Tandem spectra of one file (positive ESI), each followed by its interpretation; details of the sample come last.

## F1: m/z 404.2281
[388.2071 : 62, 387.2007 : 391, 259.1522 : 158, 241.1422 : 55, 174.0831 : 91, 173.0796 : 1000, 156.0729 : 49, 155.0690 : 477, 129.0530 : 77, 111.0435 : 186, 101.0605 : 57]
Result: [M+NH4]+ of C19H30O8; a weak lead is CC1(C)COC(=O)CCCCC(=O)OCCOC(=O)CCCCC(=O)OC1 or something close to it. Class: Carboxylic acids and derivatives. (p = 0.51). RT = 6.1 min.
Possible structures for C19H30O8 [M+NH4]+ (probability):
CC1(C)COC(=O)CCCCC(=O)OCCOC(=O)CCCCC(=O)OC1, p=0.43
not listed, p=0.57
Peaks:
111.0435 C6H7O2+
129.0530 C6H9O3+
155.0690 C8H11O3+
173.0796 C8H13O4+
241.1422 C13H21O4+
259.1522 C13H23O5+
387.2007 C19H31O8+ (NH3 lost)

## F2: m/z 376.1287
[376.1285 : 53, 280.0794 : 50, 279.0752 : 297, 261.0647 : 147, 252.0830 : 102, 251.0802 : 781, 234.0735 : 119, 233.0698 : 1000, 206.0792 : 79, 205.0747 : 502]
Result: Tentative composition C21H18N3O4+. (p = 0.60). RT = 5.5 min.
Possible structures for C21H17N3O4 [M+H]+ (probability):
O=C(O)C1CCCN1C(=O)c1cc2c([nH]c3ccccc32)c(-c2ccoc2)n1 (in silico), p=0.14
not listed, p=0.86
Peaks:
205.0747 C14H9N2+
233.0698 C15H9N2O+
251.0802 C15H11N2O2+
261.0647 C16H9N2O2+
279.0752 C16H11N2O3+ (C5H7NO lost)
376.1285 C21H18N3O4+ (precursor)

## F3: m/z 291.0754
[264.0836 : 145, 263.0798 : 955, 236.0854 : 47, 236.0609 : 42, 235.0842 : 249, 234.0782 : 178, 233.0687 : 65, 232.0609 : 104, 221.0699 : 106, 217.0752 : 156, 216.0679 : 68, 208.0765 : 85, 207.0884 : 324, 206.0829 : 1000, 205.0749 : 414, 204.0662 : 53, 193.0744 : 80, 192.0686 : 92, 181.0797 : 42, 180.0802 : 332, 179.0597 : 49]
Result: C17H11N2O3+; most likely C17H10N2O3 as [M+H]+. No structure assigned. (p = 0.83). RT = 4.6 min.
Possible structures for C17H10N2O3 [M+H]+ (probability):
O=Cc1ccc(-c2nc3c4ccccc4ccn3c2C=O)o1, p=0.04
O=c1oc2cc(O)ccc2cc1-c1cnc2ccccc2n1 (in silico), p=0.03
O=Cc1ccc2nc(-c3ccco3)c(-c3ccco3)nc2c1 (in silico), p=0.03
not listed, p=0.90
Peaks:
179.0597 C12H7N2+
193.0744 C13H9N2+ (C4H2O3 lost)
205.0749 C14H9N2+ (C3H2O3 lost)
206.0829 C14H10N2+•
217.0752 C15H9N2+ (C2H2O3 lost)
221.0699 C14H9N2O+ (C3H2O2 lost)
232.0609 C15H8N2O+•
233.0687 C15H9N2O+ (C2H2O2 lost)
234.0782 C15H10N2O+•
235.0842 C15H11N2O+ (C2O2 lost)
263.0798 C16H11N2O2+ (CO lost)

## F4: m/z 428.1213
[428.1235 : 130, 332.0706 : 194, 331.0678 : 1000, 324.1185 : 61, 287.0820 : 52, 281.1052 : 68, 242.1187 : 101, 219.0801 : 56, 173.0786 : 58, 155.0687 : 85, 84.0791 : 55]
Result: C22H19N3NaO5+; most likely C22H19N3O5 as [M+Na]+. No structure assigned. Another ion of the same compound would help confirm this. (p = 0.87). RT = 5.0 min.
Peaks:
84.0791 C5H10N+
155.0687 C8H11O3+
173.0786 C8H13O4+
219.0801 C16H11O+
281.1052 C20H13N2+

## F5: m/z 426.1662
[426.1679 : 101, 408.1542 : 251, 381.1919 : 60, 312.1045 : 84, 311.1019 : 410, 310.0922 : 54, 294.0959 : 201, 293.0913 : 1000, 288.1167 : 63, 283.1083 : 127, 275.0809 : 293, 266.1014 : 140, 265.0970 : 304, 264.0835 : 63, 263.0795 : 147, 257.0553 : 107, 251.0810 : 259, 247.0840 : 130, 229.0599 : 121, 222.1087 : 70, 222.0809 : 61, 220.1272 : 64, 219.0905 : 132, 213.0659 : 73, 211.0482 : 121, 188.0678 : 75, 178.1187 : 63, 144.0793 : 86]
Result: Tentative composition C22H24N3O6+. (p = 0.70). RT = 4.6 min.
Peaks:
144.0793 C10H10N+
188.0678 C11H10NO2+
211.0482 C12H7N2O2+
219.0905 C15H11N2+
229.0599 C12H9N2O3+
247.0840 C16H11N2O+
251.0810 C15H11N2O2+
257.0553 C13H9N2O4+
263.0795 C16H11N2O2+
275.0809 C17H11N2O2+
283.1083 C21H15O+
288.1167 C11H18N3O6+
293.0913 C17H13N2O3+
311.1019 C17H15N2O4+
408.1542 C22H22N3O5+ (H2O lost)

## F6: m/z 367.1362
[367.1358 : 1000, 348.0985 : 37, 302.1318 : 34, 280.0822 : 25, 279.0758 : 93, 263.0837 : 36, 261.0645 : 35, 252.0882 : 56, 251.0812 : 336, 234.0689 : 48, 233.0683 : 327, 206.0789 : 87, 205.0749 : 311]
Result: Composition C16H24NaO8+; not identified further. Another ion of the same compound would help confirm this. RT = 5.1 min

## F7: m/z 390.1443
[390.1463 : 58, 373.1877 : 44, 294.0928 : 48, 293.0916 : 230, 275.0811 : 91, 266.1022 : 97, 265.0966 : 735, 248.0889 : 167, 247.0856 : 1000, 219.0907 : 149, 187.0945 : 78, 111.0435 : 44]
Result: Tentative formulas, best first: C22H20N3O4+, score 0.10. RT = 5.8 min

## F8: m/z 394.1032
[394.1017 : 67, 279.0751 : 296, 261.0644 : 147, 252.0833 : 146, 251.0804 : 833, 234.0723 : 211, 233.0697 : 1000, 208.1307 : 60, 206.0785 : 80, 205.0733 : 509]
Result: Tentative formulas, best first: C15H19F3N3O4S+, score 0.46. RT = 5.2 min

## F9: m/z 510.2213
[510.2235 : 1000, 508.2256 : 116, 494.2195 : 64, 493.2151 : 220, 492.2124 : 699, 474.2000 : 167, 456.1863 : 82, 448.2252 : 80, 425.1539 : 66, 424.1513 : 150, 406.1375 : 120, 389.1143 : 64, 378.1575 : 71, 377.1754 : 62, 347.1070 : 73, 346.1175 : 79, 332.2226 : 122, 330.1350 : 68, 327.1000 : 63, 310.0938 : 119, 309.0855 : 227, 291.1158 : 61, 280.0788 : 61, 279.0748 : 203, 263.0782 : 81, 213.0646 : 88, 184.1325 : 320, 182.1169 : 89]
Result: Tentative formulas, best first: C27H32N3O7+, score 0.27. Mass differences fit 2 H2O to 474.2000, 3 H2O to 456.1863. RT = 4.7 min

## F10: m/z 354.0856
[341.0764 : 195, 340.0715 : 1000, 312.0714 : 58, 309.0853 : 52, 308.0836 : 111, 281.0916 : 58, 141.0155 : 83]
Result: Tentative formulas, best first: C16H15F3N3OS+, score 0.89. The first would be C16H14F3N3OS as [M+H]+. If C16H15F3N3OS+: fragments: 340.0715 C15H13F3N3OS+, 281.0916 C14H15F2N2S+, 141.0155 C7H6FS+. RT = 6.0 min

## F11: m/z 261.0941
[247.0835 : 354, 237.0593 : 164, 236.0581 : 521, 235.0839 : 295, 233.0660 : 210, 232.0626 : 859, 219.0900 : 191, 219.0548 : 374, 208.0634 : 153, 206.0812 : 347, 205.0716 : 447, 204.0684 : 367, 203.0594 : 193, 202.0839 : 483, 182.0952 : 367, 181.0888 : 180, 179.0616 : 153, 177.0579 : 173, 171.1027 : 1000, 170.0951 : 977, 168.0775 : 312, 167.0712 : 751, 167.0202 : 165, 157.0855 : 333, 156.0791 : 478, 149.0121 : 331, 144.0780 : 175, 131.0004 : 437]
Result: Unknown. RT = 4.9 min

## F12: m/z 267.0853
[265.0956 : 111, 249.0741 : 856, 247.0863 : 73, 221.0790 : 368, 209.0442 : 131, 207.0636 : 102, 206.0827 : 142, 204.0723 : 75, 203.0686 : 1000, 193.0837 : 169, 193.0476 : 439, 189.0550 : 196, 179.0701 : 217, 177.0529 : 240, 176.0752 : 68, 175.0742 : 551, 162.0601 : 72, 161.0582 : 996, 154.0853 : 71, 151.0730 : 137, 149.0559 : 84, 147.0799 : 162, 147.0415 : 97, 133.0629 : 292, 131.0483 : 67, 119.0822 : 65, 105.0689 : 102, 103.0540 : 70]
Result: C13H15O6+; most likely C13H14O6 as [M+H]+. No structure assigned. (p = 0.86). RT = 4.3 min.
Peaks:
103.0540 C8H7+
105.0689 C8H9+
131.0483 C9H7O+
133.0629 C9H9O+
147.0799 C10H11O+
151.0730 C9H11O2+
161.0582 C10H9O2+
175.0742 C11H11O2+ (C2H4O4 lost)
177.0529 C10H9O3+ (C3H6O3 lost)
179.0701 C10H11O3+ (C3H4O3 lost)
193.0476 C10H9O4+ (C3H6O2 lost)
193.0837 C11H13O3+ (C2H2O3 lost)
203.0686 C12H11O3+ (CH2O2 + H2O lost)
207.0636 C11H11O4+ (C2H4O2 lost)
209.0442 C10H9O5+ (C3H6O lost)
221.0790 C12H13O4+ (CH2O2 lost)
249.0741 C13H13O5+ (H2O lost)

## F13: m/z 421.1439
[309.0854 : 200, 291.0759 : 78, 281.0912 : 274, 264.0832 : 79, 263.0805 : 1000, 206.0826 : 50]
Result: Tentative formulas, best first: C20H25N2O6S+, score 0.09. RT = 4.7 min

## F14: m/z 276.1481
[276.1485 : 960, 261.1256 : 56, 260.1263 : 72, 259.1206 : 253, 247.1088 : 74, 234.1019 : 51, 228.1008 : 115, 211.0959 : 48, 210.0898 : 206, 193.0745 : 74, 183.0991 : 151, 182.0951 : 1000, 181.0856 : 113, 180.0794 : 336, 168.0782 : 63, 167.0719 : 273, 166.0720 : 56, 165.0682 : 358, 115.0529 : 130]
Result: Tentative composition C18H18N3+. This scan alone may not settle the call. (p = 0.73). RT = 4.5 min.
Peaks:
115.0529 C9H7+
165.0682 C13H9+
167.0719 C12H9N+•
180.0794 C13H10N+ (C5H8N2 lost)
182.0951 C13H12N+ (C5H6N2 lost)
193.0745 C13H9N2+ (C5H9N lost)
234.1019 C15H12N3+ (C3H6 lost)
259.1206 C18H15N2+ (NH3 lost)
276.1485 C18H18N3+ (precursor)

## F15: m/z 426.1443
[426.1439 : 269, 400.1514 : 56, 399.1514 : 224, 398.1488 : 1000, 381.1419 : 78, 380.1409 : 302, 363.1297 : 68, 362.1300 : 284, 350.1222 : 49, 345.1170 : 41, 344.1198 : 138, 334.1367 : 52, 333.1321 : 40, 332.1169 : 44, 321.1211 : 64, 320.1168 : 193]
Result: Tentative formulas, best first: C22H24N3O4S+, score 0.12. Mass differences fit CO to 398.1488. RT = 6.1 min

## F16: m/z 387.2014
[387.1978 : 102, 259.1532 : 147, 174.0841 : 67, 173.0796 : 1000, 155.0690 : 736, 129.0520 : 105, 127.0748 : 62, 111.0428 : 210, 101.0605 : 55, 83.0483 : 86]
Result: Tentatively CC1(C)COC(=O)CCCCC(=O)OCCOC(=O)CCCCC(=O)OC1 (C19H30O8, [M+H]+). Class: Carboxylic acids and derivatives. (p = 0.67). RT = 6.1 min.
Possible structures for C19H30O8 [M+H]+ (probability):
CC1(C)COC(=O)CCCCC(=O)OCCOC(=O)CCCCC(=O)OC1, p=0.67
not listed, p=0.33
Peaks:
83.0483 C5H7O+
111.0428 C6H7O2+
127.0748 C7H11O2+
155.0690 C8H11O3+
173.0796 C8H13O4+
259.1532 C13H23O5+
387.1978 C19H31O8+ (precursor)

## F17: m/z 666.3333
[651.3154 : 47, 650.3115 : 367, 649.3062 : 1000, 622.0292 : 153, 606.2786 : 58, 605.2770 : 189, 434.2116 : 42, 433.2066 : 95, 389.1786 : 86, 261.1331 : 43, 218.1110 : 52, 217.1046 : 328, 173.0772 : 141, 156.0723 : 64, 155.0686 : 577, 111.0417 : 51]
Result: C30H52NO15+; most likely C30H48O15 as [M+NH4]+. No structure assigned. Class: Carboxylic acids and derivatives. (p = 0.94). RT = 5.9 min.
Possible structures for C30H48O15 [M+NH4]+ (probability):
O=C1CCCCC(=O)OCCOCCOC(=O)CCCCC(=O)OCCOCCOC(=O)CCCCC(=O)OCCOCCO1 (in silico), p=0.21
not listed, p=0.79
Peaks:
155.0686 C8H11O3+
217.1046 C10H17O5+
389.1786 C18H29O9+
605.2770 C28H45O14+ (C2H7NO lost)

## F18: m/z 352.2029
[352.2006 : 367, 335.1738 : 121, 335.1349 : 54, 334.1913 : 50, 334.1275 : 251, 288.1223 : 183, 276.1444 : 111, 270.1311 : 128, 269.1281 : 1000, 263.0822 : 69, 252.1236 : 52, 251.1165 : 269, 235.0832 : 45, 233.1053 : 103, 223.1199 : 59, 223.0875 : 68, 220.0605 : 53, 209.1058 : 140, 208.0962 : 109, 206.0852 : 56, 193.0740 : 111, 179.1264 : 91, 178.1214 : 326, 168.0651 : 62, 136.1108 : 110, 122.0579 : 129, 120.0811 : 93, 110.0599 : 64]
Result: Tentative formulas, best first: C21H26N3O2+, score 0.46. Mass differences fit NH3 to 335.1738. Small ions: 136.1108 C9H14N+, 110.0599 C6H8NO+. RT = 4.8 min

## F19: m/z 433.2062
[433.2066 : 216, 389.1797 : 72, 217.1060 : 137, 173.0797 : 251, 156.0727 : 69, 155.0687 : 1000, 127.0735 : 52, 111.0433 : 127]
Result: Tentatively 1,4,7,14,17,20-hexaoxacyclohexacosane-8,13,21,26-tetrone, O=C1CCCCC(=O)OCCOCCOC(=O)CCCCC(=O)OCCOCCO1 (C20H32O10, [M+H]+). Class: Carboxylic acids and derivatives. (p = 0.67). RT = 5.1 min.
Possible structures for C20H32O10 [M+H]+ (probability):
1,4,7,14,17,20-hexaoxacyclohexacosane-8,13,21,26-tetrone, O=C1CCCCC(=O)OCCOCCOC(=O)CCCCC(=O)OCCOCCO1, p=0.67
not listed, p=0.33
Peaks:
111.0433 C6H7O2+
127.0735 C7H11O2+
155.0687 C8H11O3+
173.0797 C8H13O4+
217.1060 C10H17O5+
389.1797 C18H29O9+ (C2H4O lost)
433.2066 C20H33O10+ (precursor)

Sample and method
Source given for the study: food metagenome
MS platform: maXis
Study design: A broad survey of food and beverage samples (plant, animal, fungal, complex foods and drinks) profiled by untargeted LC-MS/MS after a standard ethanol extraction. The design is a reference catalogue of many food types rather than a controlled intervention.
Food category: food_source_plant
Extract: ethanol-water (9:1)
Material: Soy_sauce
Setting: liquid
Method: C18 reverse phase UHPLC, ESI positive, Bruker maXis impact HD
Project: GFOP - Food - Beverage - Data set 1
Tags: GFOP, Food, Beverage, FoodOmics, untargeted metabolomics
